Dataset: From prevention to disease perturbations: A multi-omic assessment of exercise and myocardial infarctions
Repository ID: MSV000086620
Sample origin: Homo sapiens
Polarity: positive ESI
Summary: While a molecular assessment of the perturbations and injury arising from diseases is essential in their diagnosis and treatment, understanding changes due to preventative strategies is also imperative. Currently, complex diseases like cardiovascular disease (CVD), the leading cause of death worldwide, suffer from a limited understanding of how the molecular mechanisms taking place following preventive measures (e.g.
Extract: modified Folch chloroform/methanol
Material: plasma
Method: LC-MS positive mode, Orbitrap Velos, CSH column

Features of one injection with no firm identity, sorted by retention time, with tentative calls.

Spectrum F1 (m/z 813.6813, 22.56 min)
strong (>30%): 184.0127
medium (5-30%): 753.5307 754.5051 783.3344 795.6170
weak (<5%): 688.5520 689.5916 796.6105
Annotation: Likely the lipid SM 42:2;O2 (C47H93N2O6P, [M+H]+). This scan alone may not settle the call.

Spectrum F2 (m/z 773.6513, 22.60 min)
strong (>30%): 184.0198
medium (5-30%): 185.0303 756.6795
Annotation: Tentative composition C44H90N2O6P+.

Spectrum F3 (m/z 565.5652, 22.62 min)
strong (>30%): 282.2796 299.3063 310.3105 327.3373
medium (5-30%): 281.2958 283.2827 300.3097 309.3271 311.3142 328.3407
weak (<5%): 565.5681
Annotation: [M+H]+ of C36H72N2O2; probably N-[2-(hexadecanoylamino)ethyl]octadecanamide, CCCCCCCCCCCCCCCCCC(=O)NCCNC(=O)CCCCCCCCCCCCCCC or a near isomer. Class: Fatty Acyls.
Chance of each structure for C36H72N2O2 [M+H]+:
  N-[2-(hexadecanoylamino)ethyl]octadecanamide, CCCCCCCCCCCCCCCCCC(=O)NCCNC(=O)CCCCCCCCCCCCCCC, p=73%
  none of these, p=27%
Peak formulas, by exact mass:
  565.5681: precursor
  327.3373: C20H43N2O+
  310.3105: C20H40NO+
  309.3271: C20H41N2+
  299.3063: C18H39N2O+
  282.2796: C18H36NO+
  281.2958: C18H37N2+

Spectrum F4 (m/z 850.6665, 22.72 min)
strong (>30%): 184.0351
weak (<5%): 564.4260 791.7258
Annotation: The ion is C50H93NO7P+. This scan alone may not settle the call.

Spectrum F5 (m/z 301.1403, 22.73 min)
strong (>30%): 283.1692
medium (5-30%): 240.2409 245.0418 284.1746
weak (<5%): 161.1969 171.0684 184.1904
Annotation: Tentative composition C16H22NaO4+. This scan alone may not settle the call.

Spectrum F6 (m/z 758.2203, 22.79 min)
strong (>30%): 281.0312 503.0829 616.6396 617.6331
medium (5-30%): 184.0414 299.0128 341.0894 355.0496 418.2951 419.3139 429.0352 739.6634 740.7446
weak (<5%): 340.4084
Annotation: Likely siloxane background ion. This scan alone may not settle the call.

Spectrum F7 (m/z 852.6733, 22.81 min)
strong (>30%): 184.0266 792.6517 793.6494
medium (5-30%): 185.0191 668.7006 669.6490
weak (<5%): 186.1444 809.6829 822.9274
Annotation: Tentative composition C50H93NO7P+. What was isolated is the M+2 isotope of that ion.

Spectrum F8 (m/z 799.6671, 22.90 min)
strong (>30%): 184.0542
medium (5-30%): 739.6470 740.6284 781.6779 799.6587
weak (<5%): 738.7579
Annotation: Tentative composition C46H92N2O6P+. This scan alone may not settle the call. Some main peaks are unassigned, so the spectrum may be mixed.

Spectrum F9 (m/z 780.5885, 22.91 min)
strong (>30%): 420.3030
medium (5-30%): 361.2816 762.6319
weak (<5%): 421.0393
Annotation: Tentative composition C45H83NO7P+. Class: Glycerophospholipids.

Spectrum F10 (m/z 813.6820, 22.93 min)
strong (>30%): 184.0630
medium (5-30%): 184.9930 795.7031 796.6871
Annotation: Likely the lipid SM 42:2;O2 (C47H93N2O6P, [M+H]+). This scan alone may not settle the call.
Peak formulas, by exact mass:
  184.0630: C11H8N2O+•

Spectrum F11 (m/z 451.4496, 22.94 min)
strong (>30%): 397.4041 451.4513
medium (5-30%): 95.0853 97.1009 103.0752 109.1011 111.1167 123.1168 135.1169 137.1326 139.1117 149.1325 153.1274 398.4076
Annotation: Tentative composition C30H59O2+. Another ion of the same compound would help confirm this.
Peak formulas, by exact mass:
  451.4513: precursor
  397.4041: C26H53O2+ (loss of C4H6)
  153.1274: C10H17O+
  149.1325: C11H17+
  139.1117: C9H15O+
  137.1326: C10H17+
  135.1169: C10H15+
  123.1168: C9H15+
  111.1167: C8H15+
  109.1011: C8H13+
  103.0752: C5H11O2+
  97.1009: C7H13+
  95.0853: C7H11+

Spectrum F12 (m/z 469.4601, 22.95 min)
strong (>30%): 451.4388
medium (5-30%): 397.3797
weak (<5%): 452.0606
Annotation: The ion is C30H61O3+. This scan alone may not settle the call. Some main peaks are unassigned, so the spectrum may be mixed.

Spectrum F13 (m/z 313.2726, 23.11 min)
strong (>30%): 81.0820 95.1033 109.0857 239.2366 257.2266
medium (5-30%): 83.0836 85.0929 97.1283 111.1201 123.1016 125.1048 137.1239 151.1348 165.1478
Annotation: Tentative composition C19H37O3+. May be an in-source fragment.

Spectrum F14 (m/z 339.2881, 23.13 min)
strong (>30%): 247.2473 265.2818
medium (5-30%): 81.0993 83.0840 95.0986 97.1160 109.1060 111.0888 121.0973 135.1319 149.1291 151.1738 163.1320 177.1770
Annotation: Tentative composition C21H39O3+. This scan alone may not settle the call. Some main peaks are unassigned, so the spectrum may be mixed.

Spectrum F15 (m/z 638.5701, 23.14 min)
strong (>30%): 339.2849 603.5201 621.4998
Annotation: Tentative composition C39H76NO5+. Some main peaks are unassigned, so the spectrum may be mixed.

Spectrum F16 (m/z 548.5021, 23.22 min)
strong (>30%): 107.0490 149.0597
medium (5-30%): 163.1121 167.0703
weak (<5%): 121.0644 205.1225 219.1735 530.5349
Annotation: [M+NH4]+ of C35H62O3; probably Irganox 1076, CCCCCCCCCCCCCCCCCCOC(=O)CCc1cc(C(C)(C)C)c(O)c(C(C)(C)C)c1 or a near isomer. Class: Fatty Acyls.
Chance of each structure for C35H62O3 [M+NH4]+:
  Irganox 1076, CCCCCCCCCCCCCCCCCCOC(=O)CCc1cc(C(C)(C)C)c(O)c(C(C)(C)C)c1, p=81%
  none of these, p=19%
Peak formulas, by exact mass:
  219.1735: C15H23O+
  167.0703: C9H11O3+
  163.1121: C11H15O+
  149.0597: C9H9O2+
  107.0490: C7H7O+

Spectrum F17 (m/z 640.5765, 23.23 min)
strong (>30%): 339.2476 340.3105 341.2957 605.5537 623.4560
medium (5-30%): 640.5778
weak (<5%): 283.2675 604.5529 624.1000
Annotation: Tentative composition C39H76NO5+. What was isolated is the M+2 isotope of that ion.

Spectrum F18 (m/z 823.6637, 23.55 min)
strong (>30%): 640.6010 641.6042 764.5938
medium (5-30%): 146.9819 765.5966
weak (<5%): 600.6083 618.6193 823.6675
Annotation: Ion C46H93N2NaO6P+, likely [M+Na]+ of C46H93N2O6P; structure open.
Peak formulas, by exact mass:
  823.6675: precursor
  764.5938: C43H84NNaO6P+ (loss of C3H9N)
  146.9819: C2H5NaO4P+

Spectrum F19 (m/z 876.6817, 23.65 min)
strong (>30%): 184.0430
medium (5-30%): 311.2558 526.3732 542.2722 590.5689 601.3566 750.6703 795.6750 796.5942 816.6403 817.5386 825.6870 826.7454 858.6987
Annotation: Tentative composition C52H95NO7P+. This scan alone may not settle the call.
Peak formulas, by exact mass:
  816.6403: C50H89O6P+•

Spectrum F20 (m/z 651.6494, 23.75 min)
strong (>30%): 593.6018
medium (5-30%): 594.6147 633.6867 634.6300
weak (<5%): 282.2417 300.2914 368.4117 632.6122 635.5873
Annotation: Likely inorganic or metal-containing ion. This scan alone may not settle the call.

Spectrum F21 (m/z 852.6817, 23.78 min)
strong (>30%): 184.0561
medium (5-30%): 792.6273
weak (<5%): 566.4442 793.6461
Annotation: Tentative composition C50H95NO7P+. This scan alone may not settle the call.

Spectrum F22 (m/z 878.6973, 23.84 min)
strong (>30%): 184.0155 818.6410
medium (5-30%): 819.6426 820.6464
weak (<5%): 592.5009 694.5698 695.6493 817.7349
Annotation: A weak lead: PC O-44:5, C52H96NO7P, [M+H]+. This scan alone may not settle the call.
Peak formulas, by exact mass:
  818.6410: C49H89NO6P+ (loss of C3H8O)
  695.6493: C51H83+ (loss of CH14NO7P)
  184.0155: C7H7NO3P+

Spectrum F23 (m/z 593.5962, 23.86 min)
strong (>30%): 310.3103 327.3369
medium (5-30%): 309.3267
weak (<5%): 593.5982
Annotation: [M+H]+ of C38H76N2O2; probably CCCCCCCCCCCCCCCCCC(=O)NCCNC(=O)CCCCCCCCCCCCCCCCC or a near isomer. Class: Fatty Acyls.
Chance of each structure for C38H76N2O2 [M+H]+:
  CCCCCCCCCCCCCCCCCC(=O)NCCNC(=O)CCCCCCCCCCCCCCCCC, p=75%
  none of these, p=25%
Peak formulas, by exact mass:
  593.5982: precursor
  327.3369: C20H43N2O+
  310.3103: C20H40NO+
  309.3267: C20H41N2+

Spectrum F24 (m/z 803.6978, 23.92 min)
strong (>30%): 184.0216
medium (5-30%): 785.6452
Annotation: The ion is C46H96N2O6P+. This scan alone may not settle the call. Some main peaks are unassigned, so the spectrum may be mixed.

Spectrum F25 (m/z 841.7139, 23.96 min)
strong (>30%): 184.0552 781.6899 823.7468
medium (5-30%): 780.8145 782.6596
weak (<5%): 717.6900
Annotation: Tentative composition C49H98N2O6P+. This scan alone may not settle the call. Some main peaks are unassigned, so the spectrum may be mixed.

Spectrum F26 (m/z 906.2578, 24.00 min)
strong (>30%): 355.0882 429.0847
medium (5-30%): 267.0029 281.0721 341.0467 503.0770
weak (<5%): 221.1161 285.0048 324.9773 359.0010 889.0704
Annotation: Likely siloxane background ion.

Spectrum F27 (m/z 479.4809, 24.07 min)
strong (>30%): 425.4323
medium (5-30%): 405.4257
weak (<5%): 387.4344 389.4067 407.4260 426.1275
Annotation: Tentative composition C32H63O2+. Another ion of the same compound would help confirm this.

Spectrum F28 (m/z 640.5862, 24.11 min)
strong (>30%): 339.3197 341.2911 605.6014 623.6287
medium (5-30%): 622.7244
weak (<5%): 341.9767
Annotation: Tentative composition C39H78NO5+. Some main peaks are unassigned, so the spectrum may be mixed.

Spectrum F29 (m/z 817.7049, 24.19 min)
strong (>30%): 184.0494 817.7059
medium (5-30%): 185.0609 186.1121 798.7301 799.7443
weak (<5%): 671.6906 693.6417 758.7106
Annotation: A weak lead: SM 42:1;O2, C47H95N2O6P, [M+H]+. What was isolated is the M+2 isotope of that ion.
